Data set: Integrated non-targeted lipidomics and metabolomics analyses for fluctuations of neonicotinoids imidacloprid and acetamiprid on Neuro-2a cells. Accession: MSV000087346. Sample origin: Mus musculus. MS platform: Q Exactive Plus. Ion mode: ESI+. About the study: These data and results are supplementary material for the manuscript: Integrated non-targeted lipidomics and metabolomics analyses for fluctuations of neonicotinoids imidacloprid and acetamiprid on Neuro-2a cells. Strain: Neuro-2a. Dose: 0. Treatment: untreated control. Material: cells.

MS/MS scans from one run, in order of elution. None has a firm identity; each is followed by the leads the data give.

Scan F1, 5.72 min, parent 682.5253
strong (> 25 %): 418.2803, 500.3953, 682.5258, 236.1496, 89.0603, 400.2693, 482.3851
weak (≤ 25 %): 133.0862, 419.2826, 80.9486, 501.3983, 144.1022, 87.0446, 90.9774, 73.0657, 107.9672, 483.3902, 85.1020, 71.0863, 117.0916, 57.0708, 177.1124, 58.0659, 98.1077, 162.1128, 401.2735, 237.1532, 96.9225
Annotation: Formula candidates: C39H72NO8+ (77% of fragment height). The first would be C39H71NO8 as [M+H]+. If C39H72NO8+: peaks explained: 500.3953 C28H54NO6+, 482.3851 C28H52NO5+, 418.2803 C21H40NO7+, 400.2693 C21H38NO6+, 236.1496 C10H22NO5+, 144.1022 C7H14NO2+, 117.0916 C6H13O2+, 87.0446 C4H7O2+, 85.1020 C6H13+, 73.0657 C4H9O+, 71.0863 C5H11+, 58.0659 C3H8N+, 57.0708 C4H9+.

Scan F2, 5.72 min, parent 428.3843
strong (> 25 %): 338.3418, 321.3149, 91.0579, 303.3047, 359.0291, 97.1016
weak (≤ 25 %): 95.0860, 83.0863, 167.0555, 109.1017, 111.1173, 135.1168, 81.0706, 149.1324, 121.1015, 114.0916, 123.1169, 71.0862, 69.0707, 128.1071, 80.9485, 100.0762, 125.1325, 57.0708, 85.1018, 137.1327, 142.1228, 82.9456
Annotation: By mass alone: 149.1324 C11H17+, 137.1327 C10H17+, 135.1168 C10H15+, 125.1325 C9H17+, 121.1015 C9H13+, 114.0916 C6H12NO+, 111.1173 C8H15+, 109.1017 C8H13+, 100.0762 C5H10NO+, 97.1016 C7H13+, 95.0860 C7H11+, 85.1018 C6H13+, 83.0863 C6H11+, 81.0706 C6H9+, 71.0862 C5H11+, 69.0707 C5H9+, 57.0708 C4H9+.

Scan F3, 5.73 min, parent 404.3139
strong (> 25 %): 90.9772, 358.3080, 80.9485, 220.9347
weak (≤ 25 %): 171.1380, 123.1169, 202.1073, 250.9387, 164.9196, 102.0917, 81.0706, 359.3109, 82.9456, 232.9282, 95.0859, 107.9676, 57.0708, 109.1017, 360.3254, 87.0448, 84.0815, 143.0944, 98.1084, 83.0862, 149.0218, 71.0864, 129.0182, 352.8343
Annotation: By mass alone: 109.1017 C8H13+, 102.0917 C5H12NO+, 95.0859 C7H11+, 87.0448 C4H7O2+, 84.0815 C5H10N+, 81.0706 C6H9+, 57.0708 C4H9+.
